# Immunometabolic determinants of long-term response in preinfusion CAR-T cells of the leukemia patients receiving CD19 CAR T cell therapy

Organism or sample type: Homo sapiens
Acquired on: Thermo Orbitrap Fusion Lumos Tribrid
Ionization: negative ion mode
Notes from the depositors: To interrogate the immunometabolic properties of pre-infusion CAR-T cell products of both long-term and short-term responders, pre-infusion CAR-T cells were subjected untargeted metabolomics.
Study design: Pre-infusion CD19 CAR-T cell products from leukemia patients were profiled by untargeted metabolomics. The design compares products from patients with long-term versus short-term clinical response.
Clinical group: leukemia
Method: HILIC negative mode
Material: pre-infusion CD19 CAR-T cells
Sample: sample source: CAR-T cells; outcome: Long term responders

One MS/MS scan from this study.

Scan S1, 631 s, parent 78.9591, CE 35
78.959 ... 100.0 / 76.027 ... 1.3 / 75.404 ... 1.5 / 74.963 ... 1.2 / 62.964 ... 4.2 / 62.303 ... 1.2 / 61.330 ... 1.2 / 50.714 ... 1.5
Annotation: Tentative composition CClO2-.
